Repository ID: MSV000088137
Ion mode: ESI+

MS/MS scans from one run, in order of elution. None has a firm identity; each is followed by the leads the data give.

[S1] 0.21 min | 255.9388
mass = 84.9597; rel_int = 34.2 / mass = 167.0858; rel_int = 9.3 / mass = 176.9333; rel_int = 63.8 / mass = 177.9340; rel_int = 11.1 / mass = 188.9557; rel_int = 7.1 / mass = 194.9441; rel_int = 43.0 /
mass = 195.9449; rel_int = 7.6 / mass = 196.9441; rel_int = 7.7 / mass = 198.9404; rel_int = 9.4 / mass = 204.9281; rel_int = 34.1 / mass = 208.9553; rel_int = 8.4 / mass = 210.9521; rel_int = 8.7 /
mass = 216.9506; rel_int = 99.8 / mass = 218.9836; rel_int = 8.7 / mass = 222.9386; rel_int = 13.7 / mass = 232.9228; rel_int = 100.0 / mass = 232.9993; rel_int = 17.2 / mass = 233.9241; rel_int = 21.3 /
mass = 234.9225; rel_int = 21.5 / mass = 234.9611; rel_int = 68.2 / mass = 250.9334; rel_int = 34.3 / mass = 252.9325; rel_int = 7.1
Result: Likely inorganic or metal-containing ion.

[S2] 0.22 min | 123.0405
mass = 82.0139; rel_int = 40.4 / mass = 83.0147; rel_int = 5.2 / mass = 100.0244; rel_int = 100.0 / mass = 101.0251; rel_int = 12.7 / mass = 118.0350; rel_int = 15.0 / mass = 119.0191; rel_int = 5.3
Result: Probably not a sample metabolite as such: magnesium adduct ion, MgC4H7N2O+.

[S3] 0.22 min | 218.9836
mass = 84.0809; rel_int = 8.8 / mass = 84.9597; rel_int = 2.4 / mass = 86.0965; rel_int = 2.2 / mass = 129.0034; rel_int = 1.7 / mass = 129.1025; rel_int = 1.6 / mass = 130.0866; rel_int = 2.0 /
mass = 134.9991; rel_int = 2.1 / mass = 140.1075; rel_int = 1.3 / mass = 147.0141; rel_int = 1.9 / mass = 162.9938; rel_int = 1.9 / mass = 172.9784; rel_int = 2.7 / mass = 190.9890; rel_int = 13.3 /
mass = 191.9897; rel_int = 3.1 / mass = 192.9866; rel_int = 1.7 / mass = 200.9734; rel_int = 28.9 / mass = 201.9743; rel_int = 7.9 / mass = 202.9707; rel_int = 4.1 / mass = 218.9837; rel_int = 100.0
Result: Tentative composition C7H4N2NaO3S+. The call may need more than this one scan.

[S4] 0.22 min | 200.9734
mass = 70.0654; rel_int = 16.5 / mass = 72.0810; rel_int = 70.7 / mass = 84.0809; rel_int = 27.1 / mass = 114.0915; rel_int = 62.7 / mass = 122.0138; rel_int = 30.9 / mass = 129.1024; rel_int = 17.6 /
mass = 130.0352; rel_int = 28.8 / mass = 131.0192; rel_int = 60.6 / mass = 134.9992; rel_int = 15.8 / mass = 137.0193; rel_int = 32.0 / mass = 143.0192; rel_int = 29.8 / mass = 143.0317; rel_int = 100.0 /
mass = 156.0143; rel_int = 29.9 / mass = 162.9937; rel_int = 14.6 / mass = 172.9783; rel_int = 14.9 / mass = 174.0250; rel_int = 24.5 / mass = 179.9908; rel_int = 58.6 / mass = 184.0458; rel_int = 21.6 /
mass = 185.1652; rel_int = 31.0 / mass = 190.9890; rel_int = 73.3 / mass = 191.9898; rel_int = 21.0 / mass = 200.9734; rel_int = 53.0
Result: Probably not a sample metabolite as such: calcium adduct ion, CaC8H3NO3+. A better scan would help confirm this.

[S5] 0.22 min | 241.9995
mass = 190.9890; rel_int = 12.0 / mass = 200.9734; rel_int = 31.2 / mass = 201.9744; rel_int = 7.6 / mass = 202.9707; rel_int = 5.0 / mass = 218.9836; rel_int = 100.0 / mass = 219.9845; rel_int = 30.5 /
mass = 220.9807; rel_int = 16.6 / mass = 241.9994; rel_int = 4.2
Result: Likely inorganic or metal-containing ion.

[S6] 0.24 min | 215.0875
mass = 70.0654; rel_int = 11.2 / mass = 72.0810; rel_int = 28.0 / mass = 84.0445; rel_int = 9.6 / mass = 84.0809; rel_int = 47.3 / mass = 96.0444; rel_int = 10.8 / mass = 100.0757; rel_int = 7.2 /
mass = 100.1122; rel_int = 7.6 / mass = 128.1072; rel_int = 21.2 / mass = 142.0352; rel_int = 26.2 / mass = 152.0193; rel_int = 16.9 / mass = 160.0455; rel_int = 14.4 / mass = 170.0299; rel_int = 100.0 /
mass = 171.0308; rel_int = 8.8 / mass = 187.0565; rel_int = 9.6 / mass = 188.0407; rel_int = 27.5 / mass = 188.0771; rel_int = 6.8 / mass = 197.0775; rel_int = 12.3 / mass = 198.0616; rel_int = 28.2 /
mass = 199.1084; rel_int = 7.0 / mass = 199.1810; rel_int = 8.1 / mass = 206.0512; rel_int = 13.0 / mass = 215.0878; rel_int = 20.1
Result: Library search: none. Formula: undetermined. Precursor loses NH3 to 198.0616, H2O to 197.0775, C2H7N to 170.0299.

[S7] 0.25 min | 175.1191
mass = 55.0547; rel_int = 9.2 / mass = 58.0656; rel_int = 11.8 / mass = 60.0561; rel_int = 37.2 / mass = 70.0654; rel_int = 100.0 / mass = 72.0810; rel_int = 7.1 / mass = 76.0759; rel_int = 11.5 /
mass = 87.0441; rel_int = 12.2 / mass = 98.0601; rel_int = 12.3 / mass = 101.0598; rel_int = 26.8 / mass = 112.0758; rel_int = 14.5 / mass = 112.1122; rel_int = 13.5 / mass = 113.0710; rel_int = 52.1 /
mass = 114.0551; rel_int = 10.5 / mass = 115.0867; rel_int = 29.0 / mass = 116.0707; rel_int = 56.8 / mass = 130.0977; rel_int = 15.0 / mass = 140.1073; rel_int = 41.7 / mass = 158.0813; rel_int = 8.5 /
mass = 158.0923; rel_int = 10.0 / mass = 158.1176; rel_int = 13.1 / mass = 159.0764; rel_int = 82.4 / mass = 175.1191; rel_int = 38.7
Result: [M+H]+ of C6H14N4O2, probably Arginine, NC(N)=NCCCC(N)C(=O)O. Likely class: Carboxylic acids and derivatives.
Possible structures for C6H14N4O2 [M+H]+ (probability): Arginine, NC(N)=NCCCC(N)C(=O)O (0.88) | other (0.12)

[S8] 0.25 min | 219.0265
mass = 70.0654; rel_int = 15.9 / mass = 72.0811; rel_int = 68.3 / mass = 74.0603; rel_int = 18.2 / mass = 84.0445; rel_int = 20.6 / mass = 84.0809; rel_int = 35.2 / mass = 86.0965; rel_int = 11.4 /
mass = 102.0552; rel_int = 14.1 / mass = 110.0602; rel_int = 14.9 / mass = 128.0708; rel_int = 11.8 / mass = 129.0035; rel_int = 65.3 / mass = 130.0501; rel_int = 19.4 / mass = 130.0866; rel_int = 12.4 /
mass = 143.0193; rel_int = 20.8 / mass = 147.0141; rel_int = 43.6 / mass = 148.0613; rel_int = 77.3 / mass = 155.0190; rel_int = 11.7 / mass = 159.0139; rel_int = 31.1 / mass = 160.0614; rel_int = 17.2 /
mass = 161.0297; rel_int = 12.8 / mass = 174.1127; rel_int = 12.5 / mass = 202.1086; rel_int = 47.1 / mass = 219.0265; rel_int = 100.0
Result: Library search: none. Formula: undetermined. Small ions: 130.0501 C5H8NO3+, 102.0552 C4H8NO2+, 84.0445 C4H6NO+, 74.0603 C3H8NO+, 70.0654 C4H8N+. Possible markers: 84.0445 (glutamate or glutamine fragment), 70.0654 (proline immonium).

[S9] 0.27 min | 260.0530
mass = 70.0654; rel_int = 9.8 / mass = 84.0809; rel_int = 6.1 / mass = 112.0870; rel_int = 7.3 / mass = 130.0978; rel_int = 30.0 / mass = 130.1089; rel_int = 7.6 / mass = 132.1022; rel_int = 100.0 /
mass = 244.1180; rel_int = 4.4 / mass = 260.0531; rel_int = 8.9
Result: Tentative composition C8H15KNO6+. This ion alone may not settle the call.

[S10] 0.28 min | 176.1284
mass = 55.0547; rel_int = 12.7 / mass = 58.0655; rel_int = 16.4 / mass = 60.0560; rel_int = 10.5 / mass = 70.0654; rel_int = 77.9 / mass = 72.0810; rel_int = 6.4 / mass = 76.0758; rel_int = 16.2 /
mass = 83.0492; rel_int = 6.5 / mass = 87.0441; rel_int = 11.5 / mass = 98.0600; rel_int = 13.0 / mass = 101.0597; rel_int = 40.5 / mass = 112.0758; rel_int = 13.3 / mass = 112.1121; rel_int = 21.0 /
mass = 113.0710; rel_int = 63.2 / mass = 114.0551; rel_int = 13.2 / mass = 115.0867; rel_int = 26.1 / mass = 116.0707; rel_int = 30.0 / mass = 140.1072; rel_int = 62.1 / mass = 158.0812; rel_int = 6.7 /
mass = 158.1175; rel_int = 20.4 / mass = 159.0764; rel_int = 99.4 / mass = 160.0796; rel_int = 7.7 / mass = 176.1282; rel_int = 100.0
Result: Likely formula C8H17NO3 ([M+H]+, ion C8H18NO3+).
Possible structures for C8H17NO3 [M+H]+ (probability): 5-(2-hydroxypropylamino)pentanoic acid, CC(O)CNCCCCC(=O)O (0.24) | 5-(3-hydroxypropylamino)pentanoic acid, O=C(O)CCCCNCCCO (0.04) | other (0.72)

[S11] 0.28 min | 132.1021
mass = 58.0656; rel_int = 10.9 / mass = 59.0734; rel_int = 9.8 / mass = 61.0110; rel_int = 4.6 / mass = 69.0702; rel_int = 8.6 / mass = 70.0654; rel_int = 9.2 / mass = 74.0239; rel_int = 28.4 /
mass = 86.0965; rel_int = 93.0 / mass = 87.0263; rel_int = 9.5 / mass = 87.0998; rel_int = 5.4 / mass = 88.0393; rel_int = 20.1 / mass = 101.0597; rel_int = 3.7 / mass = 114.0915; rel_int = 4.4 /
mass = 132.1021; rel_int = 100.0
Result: Tentatively Leucine, CC(C)CC(N)C(=O)O or a related isomer (C6H13NO2, [M+H]+). Likely class: Carboxylic acids and derivatives.
Possible structures for C6H13NO2 [M+H]+ (probability): Leucine, CC(C)CC(N)C(=O)O (0.51) | Isoleucine, CCC(C)C(N)C(=O)O (0.10) | other (0.39)

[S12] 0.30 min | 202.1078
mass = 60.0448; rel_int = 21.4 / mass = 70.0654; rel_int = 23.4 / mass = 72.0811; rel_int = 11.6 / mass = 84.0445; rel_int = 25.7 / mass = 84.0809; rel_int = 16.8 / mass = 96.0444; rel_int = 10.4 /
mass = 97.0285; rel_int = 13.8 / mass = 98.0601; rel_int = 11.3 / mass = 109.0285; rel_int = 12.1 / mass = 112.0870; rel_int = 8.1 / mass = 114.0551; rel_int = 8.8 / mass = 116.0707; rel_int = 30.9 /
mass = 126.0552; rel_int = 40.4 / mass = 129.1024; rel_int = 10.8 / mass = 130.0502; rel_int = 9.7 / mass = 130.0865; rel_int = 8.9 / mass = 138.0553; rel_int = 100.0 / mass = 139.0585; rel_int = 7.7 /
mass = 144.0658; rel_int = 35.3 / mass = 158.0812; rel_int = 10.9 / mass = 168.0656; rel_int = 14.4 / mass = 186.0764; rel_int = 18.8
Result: Likely formula C9H15NO4 ([M+H]+, ion C9H16NO4+). A better scan would help confirm this.

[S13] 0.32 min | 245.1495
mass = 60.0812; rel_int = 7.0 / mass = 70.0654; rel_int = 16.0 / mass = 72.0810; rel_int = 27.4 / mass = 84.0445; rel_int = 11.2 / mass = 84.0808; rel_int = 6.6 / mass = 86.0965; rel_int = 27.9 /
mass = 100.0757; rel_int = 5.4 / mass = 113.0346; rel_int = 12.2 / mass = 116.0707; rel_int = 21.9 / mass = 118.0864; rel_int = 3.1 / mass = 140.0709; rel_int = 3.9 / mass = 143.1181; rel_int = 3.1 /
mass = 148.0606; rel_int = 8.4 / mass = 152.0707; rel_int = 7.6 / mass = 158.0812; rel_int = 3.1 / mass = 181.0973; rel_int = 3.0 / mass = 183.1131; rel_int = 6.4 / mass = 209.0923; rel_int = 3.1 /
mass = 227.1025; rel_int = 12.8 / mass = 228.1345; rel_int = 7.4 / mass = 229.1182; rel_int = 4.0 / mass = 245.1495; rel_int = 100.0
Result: Likely formula C11H20N2O4 ([M+H]+, ion C11H21N2O4+). Likely class: Carboxylic acids and derivatives.

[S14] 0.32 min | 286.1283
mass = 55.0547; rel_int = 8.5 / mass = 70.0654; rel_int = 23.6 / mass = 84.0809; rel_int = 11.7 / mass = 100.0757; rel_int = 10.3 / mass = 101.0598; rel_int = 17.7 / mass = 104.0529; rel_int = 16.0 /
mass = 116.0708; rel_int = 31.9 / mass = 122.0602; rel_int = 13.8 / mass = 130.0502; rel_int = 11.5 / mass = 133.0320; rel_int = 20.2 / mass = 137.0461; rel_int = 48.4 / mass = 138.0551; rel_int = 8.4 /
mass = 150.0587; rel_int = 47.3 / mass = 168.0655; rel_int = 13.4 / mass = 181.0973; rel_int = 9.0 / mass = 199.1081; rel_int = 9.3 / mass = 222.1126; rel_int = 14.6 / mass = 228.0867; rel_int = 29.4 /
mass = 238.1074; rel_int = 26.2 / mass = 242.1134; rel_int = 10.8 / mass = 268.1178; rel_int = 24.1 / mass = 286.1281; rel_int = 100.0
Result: Tentative composition C13H20NO6+. This ion alone may not settle the call.

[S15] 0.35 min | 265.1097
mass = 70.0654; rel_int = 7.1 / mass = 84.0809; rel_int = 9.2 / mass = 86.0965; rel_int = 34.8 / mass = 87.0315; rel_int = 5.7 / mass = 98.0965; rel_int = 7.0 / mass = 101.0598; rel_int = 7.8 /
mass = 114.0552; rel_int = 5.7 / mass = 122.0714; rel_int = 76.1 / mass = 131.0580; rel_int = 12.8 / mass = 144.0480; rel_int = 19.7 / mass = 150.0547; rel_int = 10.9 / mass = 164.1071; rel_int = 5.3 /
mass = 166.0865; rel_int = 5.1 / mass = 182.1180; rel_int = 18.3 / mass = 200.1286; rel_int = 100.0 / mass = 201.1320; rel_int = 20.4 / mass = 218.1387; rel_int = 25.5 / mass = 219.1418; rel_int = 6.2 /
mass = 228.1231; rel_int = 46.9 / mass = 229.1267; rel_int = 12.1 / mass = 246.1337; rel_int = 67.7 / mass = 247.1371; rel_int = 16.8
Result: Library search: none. Formula: undetermined. Small ions: 101.0598 C5H9O2+, 98.0965 C6H12N+, 86.0965 C5H12N+, 84.0809 C5H10N+, 70.0654 C4H8N+. Possible markers: 86.0965 (leucine or isoleucine immonium).

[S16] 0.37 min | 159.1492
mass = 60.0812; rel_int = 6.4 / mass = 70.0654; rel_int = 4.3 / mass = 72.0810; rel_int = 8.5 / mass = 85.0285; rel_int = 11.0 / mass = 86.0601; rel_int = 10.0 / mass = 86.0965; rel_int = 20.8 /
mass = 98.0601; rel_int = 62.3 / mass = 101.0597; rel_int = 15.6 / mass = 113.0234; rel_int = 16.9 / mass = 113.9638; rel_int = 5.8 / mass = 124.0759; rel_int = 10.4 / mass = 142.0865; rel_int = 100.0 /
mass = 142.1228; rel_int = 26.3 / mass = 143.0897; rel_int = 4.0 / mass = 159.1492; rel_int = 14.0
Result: Likely formula C8H18N2O ([M+H]+, ion C8H19N2O+). Much of the strong signal is not assigned to this ion.

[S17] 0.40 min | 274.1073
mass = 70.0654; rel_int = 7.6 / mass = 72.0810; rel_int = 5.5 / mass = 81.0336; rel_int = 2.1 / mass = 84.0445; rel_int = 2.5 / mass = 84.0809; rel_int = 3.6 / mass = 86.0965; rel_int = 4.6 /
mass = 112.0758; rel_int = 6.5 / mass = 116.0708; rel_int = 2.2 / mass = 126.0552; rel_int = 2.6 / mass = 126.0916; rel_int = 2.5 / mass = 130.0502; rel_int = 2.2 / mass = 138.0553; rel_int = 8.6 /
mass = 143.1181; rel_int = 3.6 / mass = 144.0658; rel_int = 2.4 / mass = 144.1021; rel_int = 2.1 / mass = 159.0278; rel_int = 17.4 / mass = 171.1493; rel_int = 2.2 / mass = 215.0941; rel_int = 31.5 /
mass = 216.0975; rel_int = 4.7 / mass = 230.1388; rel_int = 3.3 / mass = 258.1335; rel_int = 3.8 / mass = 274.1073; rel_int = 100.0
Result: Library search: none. Formula: undetermined. Small ions: 138.0553 C7H8NO2+, 112.0758 C6H10NO+, 86.0965 C5H12N+, 72.0810 C4H10N+, 70.0654 C4H8N+. Possible markers: 70.0654 (proline immonium).

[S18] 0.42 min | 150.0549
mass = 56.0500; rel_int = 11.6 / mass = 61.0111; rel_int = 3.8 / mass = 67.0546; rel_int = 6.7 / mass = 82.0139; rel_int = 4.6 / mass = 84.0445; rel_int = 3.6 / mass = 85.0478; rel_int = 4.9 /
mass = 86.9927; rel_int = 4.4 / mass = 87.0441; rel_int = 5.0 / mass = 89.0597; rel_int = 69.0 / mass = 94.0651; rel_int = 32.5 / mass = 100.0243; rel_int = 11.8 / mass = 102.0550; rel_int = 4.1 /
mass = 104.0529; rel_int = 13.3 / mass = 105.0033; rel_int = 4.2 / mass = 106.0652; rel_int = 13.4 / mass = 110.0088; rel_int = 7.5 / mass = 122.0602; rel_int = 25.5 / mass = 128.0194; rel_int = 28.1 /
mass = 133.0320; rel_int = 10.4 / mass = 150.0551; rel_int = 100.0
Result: Ion formula C8H8NO2+; adduct and structure open.

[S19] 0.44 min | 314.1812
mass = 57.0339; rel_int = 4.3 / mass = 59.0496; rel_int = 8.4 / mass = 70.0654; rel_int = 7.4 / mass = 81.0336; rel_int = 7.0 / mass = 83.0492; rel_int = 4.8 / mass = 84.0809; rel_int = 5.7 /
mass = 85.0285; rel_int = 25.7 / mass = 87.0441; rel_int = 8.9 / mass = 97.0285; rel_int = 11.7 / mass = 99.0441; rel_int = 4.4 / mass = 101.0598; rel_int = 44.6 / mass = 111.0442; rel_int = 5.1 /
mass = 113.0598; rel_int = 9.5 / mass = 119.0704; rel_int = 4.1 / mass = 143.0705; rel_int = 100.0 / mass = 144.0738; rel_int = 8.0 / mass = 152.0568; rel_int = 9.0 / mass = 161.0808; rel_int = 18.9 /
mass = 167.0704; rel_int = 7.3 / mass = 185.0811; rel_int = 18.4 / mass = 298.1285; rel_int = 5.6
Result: Likely formula C12H24O8 ([M+NH4]+, ion C12H28NO8+).

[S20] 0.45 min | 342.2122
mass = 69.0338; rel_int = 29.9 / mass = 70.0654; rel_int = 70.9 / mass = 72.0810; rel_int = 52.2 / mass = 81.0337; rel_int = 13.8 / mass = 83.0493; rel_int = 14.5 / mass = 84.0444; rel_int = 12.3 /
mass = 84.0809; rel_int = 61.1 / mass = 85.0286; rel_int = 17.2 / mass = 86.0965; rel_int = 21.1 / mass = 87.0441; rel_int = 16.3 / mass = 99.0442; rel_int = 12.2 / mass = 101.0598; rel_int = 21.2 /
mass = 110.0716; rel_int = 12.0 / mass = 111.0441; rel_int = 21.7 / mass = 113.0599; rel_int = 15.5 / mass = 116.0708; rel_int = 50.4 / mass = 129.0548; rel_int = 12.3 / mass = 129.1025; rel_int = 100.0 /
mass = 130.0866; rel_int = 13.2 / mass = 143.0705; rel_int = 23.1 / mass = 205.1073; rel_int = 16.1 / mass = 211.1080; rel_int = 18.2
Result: Tentative composition C14H32NO8+. The call may need more than this one scan.

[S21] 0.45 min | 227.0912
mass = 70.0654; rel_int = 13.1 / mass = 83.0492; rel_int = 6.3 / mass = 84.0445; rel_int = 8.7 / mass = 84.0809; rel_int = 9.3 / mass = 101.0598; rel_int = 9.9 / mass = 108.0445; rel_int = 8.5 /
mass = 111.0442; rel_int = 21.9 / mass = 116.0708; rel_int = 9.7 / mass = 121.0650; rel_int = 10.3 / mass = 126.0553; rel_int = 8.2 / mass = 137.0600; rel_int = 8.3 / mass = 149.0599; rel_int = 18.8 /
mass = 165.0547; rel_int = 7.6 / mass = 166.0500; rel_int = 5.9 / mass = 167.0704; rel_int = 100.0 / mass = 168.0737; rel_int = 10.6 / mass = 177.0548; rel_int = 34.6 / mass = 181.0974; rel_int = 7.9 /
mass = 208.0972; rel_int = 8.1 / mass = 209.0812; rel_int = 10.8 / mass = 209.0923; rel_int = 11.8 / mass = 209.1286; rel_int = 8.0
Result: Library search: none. Formula: undetermined. Precursor loses H2O to 209.0812, C2H4O2 to 167.0704. Small ions: 121.0650 C8H9O+, 116.0708 C5H10NO2+, 111.0442 C6H7O2+, 101.0598 C5H9O2+, 70.0654 C4H8N+.

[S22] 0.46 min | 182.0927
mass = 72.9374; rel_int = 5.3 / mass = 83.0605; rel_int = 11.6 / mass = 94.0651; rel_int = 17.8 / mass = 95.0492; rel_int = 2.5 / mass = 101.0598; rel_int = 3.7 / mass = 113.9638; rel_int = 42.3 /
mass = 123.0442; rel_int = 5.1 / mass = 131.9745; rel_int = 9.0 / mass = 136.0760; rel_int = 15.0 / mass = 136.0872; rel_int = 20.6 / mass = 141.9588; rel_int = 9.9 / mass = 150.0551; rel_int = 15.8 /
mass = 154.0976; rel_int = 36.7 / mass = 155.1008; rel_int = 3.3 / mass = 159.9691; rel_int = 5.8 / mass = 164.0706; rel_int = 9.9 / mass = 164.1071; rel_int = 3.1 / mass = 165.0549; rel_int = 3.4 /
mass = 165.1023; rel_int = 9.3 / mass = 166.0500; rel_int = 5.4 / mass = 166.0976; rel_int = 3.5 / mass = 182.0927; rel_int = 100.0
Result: Tentative composition C8H12N3O2+. The call may need more than this one scan.
